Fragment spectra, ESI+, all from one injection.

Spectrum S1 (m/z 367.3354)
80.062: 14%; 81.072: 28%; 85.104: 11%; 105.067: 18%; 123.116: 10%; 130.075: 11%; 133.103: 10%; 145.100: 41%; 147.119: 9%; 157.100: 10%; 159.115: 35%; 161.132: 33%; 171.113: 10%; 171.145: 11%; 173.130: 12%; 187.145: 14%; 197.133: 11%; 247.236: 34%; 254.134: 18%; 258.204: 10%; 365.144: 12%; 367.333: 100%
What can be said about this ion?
Best ion formula, uncertain: C27H43+. Much of the strong signal is not assigned to this ion. Eluted at 409 s.

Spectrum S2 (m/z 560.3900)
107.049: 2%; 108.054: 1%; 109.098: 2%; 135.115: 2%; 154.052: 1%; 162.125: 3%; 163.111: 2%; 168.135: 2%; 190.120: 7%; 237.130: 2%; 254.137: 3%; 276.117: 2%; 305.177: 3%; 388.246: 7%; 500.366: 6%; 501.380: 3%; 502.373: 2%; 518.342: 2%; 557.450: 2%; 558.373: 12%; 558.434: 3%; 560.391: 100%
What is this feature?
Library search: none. Formula candidates: C28H54N3O8+, score 0.16. Losses from the precursor: C3H6 to 518.342. Eluted at 411 s.

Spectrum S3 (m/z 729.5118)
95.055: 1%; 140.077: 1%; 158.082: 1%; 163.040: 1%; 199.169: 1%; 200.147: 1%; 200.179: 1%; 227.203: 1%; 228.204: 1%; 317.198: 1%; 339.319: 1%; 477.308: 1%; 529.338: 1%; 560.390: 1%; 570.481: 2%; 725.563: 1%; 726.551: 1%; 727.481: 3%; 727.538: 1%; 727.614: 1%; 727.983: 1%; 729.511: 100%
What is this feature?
Best ion formula, uncertain: C38H74NaO11+. This ion alone may not settle the call. Eluted at 411 s.

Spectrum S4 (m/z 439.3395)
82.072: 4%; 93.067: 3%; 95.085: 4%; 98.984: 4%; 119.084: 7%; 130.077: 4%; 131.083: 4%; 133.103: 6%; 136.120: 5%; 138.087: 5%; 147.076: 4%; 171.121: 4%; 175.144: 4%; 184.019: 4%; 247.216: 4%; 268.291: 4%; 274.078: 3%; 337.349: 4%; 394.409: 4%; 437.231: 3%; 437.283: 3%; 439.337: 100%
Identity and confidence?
Best ion formula, uncertain: C24H48NaO5+. This ion alone may not settle the call. Eluted at 413 s.

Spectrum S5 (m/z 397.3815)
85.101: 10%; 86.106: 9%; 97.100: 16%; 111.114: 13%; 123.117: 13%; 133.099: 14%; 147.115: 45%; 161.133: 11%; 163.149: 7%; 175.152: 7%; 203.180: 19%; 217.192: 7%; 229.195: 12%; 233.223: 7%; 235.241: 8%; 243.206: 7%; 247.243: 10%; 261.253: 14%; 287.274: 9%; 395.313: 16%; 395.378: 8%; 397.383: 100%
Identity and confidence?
Best ion formula, uncertain: C29H49+. Eluted at 417 s.

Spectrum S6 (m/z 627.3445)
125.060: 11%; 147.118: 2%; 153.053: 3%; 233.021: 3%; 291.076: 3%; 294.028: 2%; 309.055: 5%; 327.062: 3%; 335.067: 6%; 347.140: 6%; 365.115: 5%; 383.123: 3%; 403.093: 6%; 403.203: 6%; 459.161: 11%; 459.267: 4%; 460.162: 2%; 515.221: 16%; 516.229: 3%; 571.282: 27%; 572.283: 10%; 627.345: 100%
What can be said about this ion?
C36H52O7P+; most likely C36H51O7P as [M+H]+. No structure assigned. Estimated probability 0.79. Eluted at 418 s.
Peak assignments: 125.060: C7H9O2+ | 233.021: C8H10O6P+ | 291.076: C15H16O4P+ | 327.062: C14H16O7P+ | 335.067: C16H16O6P+ | 347.140: C19H24O4P+ | 365.115: C18H22O6P+ | 383.123: C18H24O7P+ | 403.093: C20H20O7P+ | 403.203: C23H32O4P+ | 515.221: C28H36O7P+ | 571.282: C32H44O7P+ (loss of C4H8) | 627.345: precursor

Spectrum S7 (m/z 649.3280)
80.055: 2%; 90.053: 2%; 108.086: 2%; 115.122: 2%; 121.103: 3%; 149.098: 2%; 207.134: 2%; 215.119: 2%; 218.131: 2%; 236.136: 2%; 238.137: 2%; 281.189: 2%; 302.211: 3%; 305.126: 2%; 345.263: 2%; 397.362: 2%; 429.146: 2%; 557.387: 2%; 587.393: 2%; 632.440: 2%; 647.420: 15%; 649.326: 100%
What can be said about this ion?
Best ion formula, uncertain: C36H51NaO7P+. This ion alone may not settle the call. Eluted at 419 s.

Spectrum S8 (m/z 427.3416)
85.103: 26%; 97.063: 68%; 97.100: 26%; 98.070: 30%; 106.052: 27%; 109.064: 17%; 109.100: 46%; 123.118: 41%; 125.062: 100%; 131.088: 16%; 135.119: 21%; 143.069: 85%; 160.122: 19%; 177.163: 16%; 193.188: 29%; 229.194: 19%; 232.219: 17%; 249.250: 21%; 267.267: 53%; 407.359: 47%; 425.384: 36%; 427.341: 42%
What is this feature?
Best ion formula, uncertain: C25H47O5+. This scan alone may not settle the call. Much of the strong signal is not assigned to this ion. Eluted at 420 s.

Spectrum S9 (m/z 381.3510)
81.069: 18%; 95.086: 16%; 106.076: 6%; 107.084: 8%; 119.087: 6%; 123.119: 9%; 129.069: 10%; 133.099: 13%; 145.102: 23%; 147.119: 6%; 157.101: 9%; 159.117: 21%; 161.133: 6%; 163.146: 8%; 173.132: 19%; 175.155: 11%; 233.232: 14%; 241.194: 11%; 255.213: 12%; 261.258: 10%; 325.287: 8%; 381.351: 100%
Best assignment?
Best ion formula, uncertain: C28H45+. Eluted at 424 s.

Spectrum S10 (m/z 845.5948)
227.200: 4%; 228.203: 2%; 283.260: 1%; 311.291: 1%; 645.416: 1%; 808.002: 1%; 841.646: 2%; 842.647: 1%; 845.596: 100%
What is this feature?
[M+Na]+ of C44H86O13; a weak lead is CCCCCCCCCCCC(=O)OCCOCCOCCOCCOCCOCCOCCOCCOCCOCCOC(=O)CCCCCCCCCCC or something close to it. Eluted at 427 s.

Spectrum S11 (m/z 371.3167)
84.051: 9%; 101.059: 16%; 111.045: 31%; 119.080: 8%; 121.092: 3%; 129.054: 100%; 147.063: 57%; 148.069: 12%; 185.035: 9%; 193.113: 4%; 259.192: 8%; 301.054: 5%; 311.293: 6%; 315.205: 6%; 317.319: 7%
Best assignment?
Likely Di(2-ethylhexyl) adipate, CCCCC(CC)COC(=O)CCCCC(=O)OCC(CC)CCCC (C22H42O4, [M+H]+). Class: Fatty Acyls. This scan alone may not settle the call. Estimated probability 0.77. Eluted at 433 s.
Peak assignments: 101.059: C5H9O2+ | 129.054: C6H9O3+ | 311.293: C20H39O2+ (loss of C2H4O2)
Candidates for C22H42O4 [M+H]+, with the chance of each: Di(2-ethylhexyl) adipate, CCCCC(CC)COC(=O)CCCCC(=O)OCC(CC)CCCC 77% | other 23%

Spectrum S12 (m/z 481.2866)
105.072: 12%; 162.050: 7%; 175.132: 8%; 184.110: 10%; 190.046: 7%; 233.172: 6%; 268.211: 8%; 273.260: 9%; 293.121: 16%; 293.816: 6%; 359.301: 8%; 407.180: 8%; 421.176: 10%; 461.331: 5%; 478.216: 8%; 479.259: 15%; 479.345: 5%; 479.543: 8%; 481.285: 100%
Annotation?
Best ion formula, uncertain: C28H43NaO3P+. This ion alone may not settle the call. Eluted at 442 s.

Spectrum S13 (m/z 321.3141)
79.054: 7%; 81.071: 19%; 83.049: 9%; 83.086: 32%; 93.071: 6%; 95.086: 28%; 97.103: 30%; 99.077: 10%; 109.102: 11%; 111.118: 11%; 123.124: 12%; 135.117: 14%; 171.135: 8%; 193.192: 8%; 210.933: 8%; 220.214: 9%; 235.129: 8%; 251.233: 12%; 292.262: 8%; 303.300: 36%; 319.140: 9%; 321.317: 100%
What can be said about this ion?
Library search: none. Formula: undetermined. Eluted at 445 s.

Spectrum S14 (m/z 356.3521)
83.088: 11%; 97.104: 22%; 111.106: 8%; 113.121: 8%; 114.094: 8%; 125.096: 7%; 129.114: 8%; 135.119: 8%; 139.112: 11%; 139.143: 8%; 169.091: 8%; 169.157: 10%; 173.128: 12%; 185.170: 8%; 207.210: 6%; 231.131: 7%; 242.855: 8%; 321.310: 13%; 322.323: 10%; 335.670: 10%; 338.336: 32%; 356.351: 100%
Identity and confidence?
Best ion formula, uncertain: C22H46NO2+. Eluted at 447 s.

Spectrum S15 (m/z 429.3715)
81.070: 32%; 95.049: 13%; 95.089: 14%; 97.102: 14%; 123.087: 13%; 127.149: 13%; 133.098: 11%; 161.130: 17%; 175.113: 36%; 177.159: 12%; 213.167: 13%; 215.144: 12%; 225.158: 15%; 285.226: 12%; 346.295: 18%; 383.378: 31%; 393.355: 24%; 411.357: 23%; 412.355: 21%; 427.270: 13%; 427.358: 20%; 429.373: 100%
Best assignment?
Best ion formula, uncertain: C29H49O2+. Eluted at 449 s.

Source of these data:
Source: Homo sapiens
Mass spectrometer: maXis
Preparation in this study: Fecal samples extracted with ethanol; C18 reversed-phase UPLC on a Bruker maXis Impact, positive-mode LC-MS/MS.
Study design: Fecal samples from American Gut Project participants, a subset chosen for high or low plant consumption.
Extract: ethanol
Method: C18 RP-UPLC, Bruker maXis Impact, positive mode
Material: feces
Study: AGP high/low plant consumption subset
